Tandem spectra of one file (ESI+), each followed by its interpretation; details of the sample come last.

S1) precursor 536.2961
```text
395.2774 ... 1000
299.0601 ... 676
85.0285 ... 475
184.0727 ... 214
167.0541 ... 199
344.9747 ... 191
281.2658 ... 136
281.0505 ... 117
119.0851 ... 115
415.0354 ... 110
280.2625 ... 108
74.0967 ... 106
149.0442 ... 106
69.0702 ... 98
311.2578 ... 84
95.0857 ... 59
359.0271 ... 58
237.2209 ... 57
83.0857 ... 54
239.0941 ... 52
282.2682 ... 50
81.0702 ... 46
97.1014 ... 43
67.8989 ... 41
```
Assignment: Losses from the precursor: C2H8NO4P to 395.2774. By mass alone: 119.0851 C9H11+, 95.0857 C7H11+, 85.0285 C4H5O2+, 83.0857 C6H11+, 74.0967 C4H12N+, 69.0702 C5H9+. It comes off at 24.9 min.

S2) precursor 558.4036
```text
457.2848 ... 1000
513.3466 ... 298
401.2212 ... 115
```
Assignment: Losses from the precursor: C2H7N to 513.3466. Tentative formulas, best first: C34H57NO3P+ 0.15. It comes off at 25.0 min.

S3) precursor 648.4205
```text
184.0725 ... 1000 C5H15NO4P+
507.4386 ... 414 C32H59O4+
109.1009 ... 100 C8H13+
95.0856 ... 84 C7H11+
648.4221 ... 70 C33H63NO9P+ precursor
83.0856 ... 64 C6H11+
57.0704 ... 60 C4H9+
97.1011 ... 57 C7H13+
71.0858 ... 51 C5H11+
115.0863 ... 51
110.0710 ... 50
69.0703 ... 49 C5H9+
81.0701 ... 49 C6H9+
156.0762 ... 46
123.1165 ... 41 C9H15+
```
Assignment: Tentative composition C33H63NO9P+. Likely class: Glycerophospholipids. It comes off at 25.0 min.

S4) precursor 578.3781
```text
184.0726 ... 1000 C5H15NO4P+
320.2238 ... 264
338.2343 ... 114
124.0060 ... 64
86.0966 ... 52 C5H12N+
437.3239 ... 41 C26H45O5+
```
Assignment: Likely formula C29H56NO8P ([M+H]+, ion C29H57NO8P+). It comes off at 25.0 min.

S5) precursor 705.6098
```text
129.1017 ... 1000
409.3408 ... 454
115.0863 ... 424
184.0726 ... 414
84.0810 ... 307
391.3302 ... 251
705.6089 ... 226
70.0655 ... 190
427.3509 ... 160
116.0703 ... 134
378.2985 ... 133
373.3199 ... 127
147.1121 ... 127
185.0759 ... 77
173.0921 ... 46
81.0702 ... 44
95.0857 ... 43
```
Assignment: By mass alone: 147.1121 C6H15N2O2+, 116.0703 C5H10NO2+, 115.0863 C5H11N2O+, 84.0810 C5H10N+, 70.0655 C4H8N+. Possible markers: 84.0810 (lysine or pipecolate immonium), 70.0655 (proline immonium). Tentative formulas, best first: C43H81N2O5+ 0.47. It comes off at 25.1 min.

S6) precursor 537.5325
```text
282.2779 ... 1000 C18H36NO+
299.0600 ... 236
300.0605 ... 221
281.2943 ... 192 C18H37N2+
299.3039 ... 172 C18H39N2O+
396.2807 ... 168
167.0546 ... 137
85.0284 ... 45 C4H5O2+
184.0726 ... 44
254.2465 ... 43 C16H32NO+
149.0442 ... 42
```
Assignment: Tentatively N-[2-(hexadecanoylamino)ethyl]hexadecanamide, CCCCCCCCCCCCCCCC(=O)NCCNC(=O)CCCCCCCCCCCCCCC or a related isomer (C34H68N2O2, [M+H]+). Likely class: Fatty Acyls. This scan alone may not settle the call. It comes off at 25.1 min.
Ranked candidates for C34H68N2O2 [M+H]+: 0.52 N-[2-(hexadecanoylamino)ethyl]hexadecanamide, CCCCCCCCCCCCCCCC(=O)NCCNC(=O)CCCCCCCCCCCCCCC; 0.04 CCCCCCCCCCCCCCCCCC(=O)NCCNC(=O)CCCCCCCCCCCCC (in silico); 0.44 not listed

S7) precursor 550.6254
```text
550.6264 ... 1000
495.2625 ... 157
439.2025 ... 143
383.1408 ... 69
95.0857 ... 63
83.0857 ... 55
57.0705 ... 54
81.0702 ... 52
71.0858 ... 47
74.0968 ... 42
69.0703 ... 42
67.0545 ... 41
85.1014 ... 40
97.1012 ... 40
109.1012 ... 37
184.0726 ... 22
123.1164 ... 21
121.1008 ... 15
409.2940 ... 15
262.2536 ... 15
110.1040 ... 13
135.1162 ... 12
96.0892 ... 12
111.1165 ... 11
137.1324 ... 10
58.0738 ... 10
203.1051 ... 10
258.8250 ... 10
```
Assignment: By mass alone: 137.1324 C10H17+, 135.1162 C10H15+, 123.1164 C9H15+, 121.1008 C9H13+, 111.1165 C8H15+, 109.1012 C8H13+, 97.1012 C7H13+, 95.0857 C7H11+, 85.1014 C6H13+, 83.0857 C6H11+, 81.0702 C6H9+, 74.0968 C4H12N+, 71.0858 C5H11+, 69.0703 C5H9+, 67.0545 C5H7+, 57.0705 C4H9+. It comes off at 25.1 min.

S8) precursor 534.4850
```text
280.2621 ... 1000 C18H34NO+
62.0605 ... 232 C2H8NO+
298.2726 ... 194 C18H36NO2+
81.0701 ... 104 C6H9+
121.1008 ... 75 C9H13+
69.0703 ... 75 C5H9+
67.0545 ... 70 C5H7+
97.1012 ... 69 C7H13+
95.0855 ... 67 C7H11+
83.0857 ... 65 C6H11+
135.1162 ... 48 C10H15+
```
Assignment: Likely formula C34H63NO3 ([M+H]+, ion C34H64NO3+). It comes off at 25.2 min.

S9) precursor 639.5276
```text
129.1018 ... 1000 C6H13N2O+
84.0810 ... 752 C5H10N+
381.3097 ... 482 C22H41N2O3+
283.2618 ... 335 C18H35O2+
147.1122 ... 274 C6H15N2O2+
311.2927 ... 243 C20H39O2+
284.2646 ... 234
115.0864 ... 223 C5H11N2O+
312.2964 ... 217
130.0858 ... 209 C6H12NO2+
397.3398 ... 160 C23H45N2O3+
383.3243 ... 104 C22H43N2O3+
639.5345 ... 99 C37H71N2O6+ precursor
70.0655 ... 96 C4H8N+
363.2983 ... 95 C22H39N2O2+
345.2883 ... 73 C22H37N2O+
415.3517 ... 61 C23H47N2O4+
97.1011 ... 58 C7H13+
```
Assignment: Likely formula C37H70N2O6 ([M+H]+, ion C37H71N2O6+). It comes off at 25.2 min.

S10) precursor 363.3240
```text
153.0903 ... 1000 C9H13O2+
139.0417 ... 684
57.0705 ... 304 C4H9+
71.0858 ... 244 C5H11+
103.0389 ... 204
363.3240 ... 198 C24H43O2+ precursor
138.0669 ... 180 C8H10O2+•
166.0983 ... 169 C10H14O2+•
85.1014 ... 123 C6H13+
167.1015 ... 121
57.0339 ... 89 C3H5O+
93.0698 ... 65 C7H9+
251.1655 ... 64
95.0856 ... 62 C7H11+
```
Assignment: Tentative composition C24H43O2+. It comes off at 25.3 min.
Ranked candidates for C24H42O2 [M+H]+: 0.18 1,3-dimethoxy-2-methyl-5-pentadecylbenzene, CCCCCCCCCCCCCCCc1cc(OC)c(C)c(OC)c1; 0.05 4,5,6-trimethyl-3-pentadecylcatechol, CCCCCCCCCCCCCCCc1c(C)c(C)c(C)c(O)c1O; 0.77 not listed

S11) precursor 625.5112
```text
115.0863 ... 1000 C5H11N2O+
70.0655 ... 235 C4H8N+
349.2831 ... 108 C21H37N2O2+
116.0703 ... 86 C5H10NO2+
350.2673 ... 81 C21H36NO3+
367.2939 ... 54 C21H39N2O3+
331.2726 ... 54 C21H35N2O+
159.0757 ... 41 C6H11N2O3+
```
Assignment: Likely formula C36H68N2O6 ([M+H]+, ion C36H69N2O6+). Likely class: Carboxylic acids and derivatives. It comes off at 25.4 min.

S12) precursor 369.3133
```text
161.1318 ... 1000 C12H17+
95.0856 ... 958 C7H11+
109.1010 ... 940 C8H13+
115.0864 ... 687
57.0704 ... 442 C4H9+
81.0700 ... 402 C6H9+
313.1764 ... 383
121.1012 ... 371 C9H13+
159.1163 ... 337 C12H15+
147.1162 ... 318 C11H15+
107.0852 ... 295 C8H11+
123.1167 ... 294 C9H15+
83.0857 ... 281 C6H11+
177.1635 ... 269 C13H21+
71.0858 ... 261 C5H11+
85.0288 ... 256
245.1526 ... 254
67.8989 ... 250
189.1624 ... 244 C14H21+
173.1312 ... 226 C13H17+
119.0850 ... 225 C9H11+
85.1009 ... 225 C6H13+
59.0355 ... 208
101.0596 ... 195
293.8694 ... 181
```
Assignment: Tentative composition C26H41O+. It comes off at 25.5 min.
Ranked candidates for C26H40O [M+H]+: 0.05 C=C1C(=CC=C2CCCC3(C)C2CCC3C(C)CCC=O)CC(C)CC1C; 0.04 C=C1C(=CC=C2CCCC3(C)C(CC=CCC(C)C)CCC23)CCCC1O; 0.04 C=C1CCC(O)CC1=CC=C1CCCC2(C)C(CC=CCC(C)C)CCC12; 0.87 not listed

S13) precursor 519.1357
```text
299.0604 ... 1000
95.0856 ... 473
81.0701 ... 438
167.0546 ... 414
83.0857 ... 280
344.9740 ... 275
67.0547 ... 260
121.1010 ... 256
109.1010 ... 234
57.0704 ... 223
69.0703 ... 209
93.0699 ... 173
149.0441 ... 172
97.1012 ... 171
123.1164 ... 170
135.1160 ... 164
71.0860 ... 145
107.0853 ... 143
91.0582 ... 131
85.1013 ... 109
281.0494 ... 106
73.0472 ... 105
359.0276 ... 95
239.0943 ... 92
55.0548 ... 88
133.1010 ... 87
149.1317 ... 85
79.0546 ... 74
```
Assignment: By mass alone: 149.1317 C11H17+, 135.1160 C10H15+, 133.1010 C10H13+, 123.1164 C9H15+, 121.1010 C9H13+, 109.1010 C8H13+, 107.0853 C8H11+, 97.1012 C7H13+, 95.0856 C7H11+, 93.0699 C7H9+, 85.1013 C6H13+, 83.0857 C6H11+, 81.0701 C6H9+, 79.0546 C6H7+, 71.0860 C5H11+, 69.0703 C5H9+, 67.0547 C5H7+, 57.0704 C4H9+, 55.0548 C4H7+. It comes off at 25.5 min.

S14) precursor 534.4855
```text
280.2621 ... 1000 C18H34NO+
62.0605 ... 287 C2H8NO+
298.2724 ... 223 C18H36NO2+
69.0702 ... 102 C5H9+
81.0701 ... 101 C6H9+
83.0857 ... 100 C6H11+
67.0545 ... 72 C5H7+
97.1011 ... 70 C7H13+
109.1010 ... 68 C8H13+
135.1164 ... 66 C10H15+
95.0855 ... 66 C7H11+
121.1006 ... 66 C9H13+
281.2458 ... 41 C18H33O2+
```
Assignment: Likely formula C34H63NO3 ([M+H]+, ion C34H64NO3+). It comes off at 25.6 min.

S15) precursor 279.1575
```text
149.0227 ... 1000 C8H5O3+
57.0704 ... 106 C4H9+
59.0497 ... 71 C3H7O+
```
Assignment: Likely formula C16H22O4 ([M+H]+, ion C16H23O4+). It comes off at 25.9 min.
Ranked candidates for C16H22O4 [M+H]+: 0.30 Dibutyl phthalate, CCCCOC(=O)c1ccccc1C(=O)OCCCC; 0.06 Diisobutyl phthalate, CC(C)COC(=O)c1ccccc1C(=O)OCC(C)C; 0.64 not listed

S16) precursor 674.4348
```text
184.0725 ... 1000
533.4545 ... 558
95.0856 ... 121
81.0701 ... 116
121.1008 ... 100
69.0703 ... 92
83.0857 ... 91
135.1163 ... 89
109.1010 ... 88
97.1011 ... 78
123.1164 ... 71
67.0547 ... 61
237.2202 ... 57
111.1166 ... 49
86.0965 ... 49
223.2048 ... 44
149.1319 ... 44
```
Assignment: By mass alone: 135.1163 C10H15+, 123.1164 C9H15+, 121.1008 C9H13+, 109.1010 C8H13+, 97.1011 C7H13+, 95.0856 C7H11+, 83.0857 C6H11+, 81.0701 C6H9+, 69.0703 C5H9+, 67.0547 C5H7+. Tentative formulas, best first: C35H65NO9P+ 0.50. It comes off at 26.0 min.

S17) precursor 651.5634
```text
115.0863 ... 1000 C5H11N2O+
70.0655 ... 322 C4H8N+
184.0726 ... 135 C9H12O4+•
365.3152 ... 98 C22H41N2O2+
116.0705 ... 83 C5H10NO2+
383.3257 ... 59 C22H43N2O3+
366.2988 ... 47 C22H40NO3+
377.3144 ... 46 C23H41N2O2+
```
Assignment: Tentatively CCCCCCCCC=CCCCCCCCCCCCC(=O)OC(CCCCC)CCCCCC(=O)NC(CCCN)C(=O)O or a related isomer (C39H74N2O5, [M+H]+). Likely class: Carboxylic acids and derivatives. It comes off at 26.0 min.

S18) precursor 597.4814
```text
115.0864 ... 1000 C5H11N2O+
70.0655 ... 270 C4H8N+
379.3301 ... 219 C23H43N2O2+
397.3406 ... 116 C23H45N2O3+
380.3141 ... 111 C23H42NO3+
361.3198 ... 92 C23H41N2O+
579.4713 ... 63 C34H63N2O5+
116.0705 ... 60 C5H10NO2+
265.2509 ... 50 C18H33O+
```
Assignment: Tentative composition C34H65N2O6+. It comes off at 26.0 min.

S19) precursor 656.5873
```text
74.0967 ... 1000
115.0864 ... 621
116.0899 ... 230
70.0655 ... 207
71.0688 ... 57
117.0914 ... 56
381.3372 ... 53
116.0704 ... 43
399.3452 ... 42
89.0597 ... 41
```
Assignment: By mass alone: 115.0864 C5H11N2O+, 74.0967 C4H12N+, 70.0655 C4H8N+. Possible markers: 70.0655 (proline immonium). It comes off at 26.1 min.

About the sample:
Sample origin: Olleya marilimosa
MS platform: Q Exactive Plus
Study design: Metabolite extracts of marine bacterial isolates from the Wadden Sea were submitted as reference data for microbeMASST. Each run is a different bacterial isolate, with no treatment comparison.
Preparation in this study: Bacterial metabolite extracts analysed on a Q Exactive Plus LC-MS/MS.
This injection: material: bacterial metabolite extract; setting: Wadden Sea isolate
Dataset: microbeMASST submission MPI Bremen
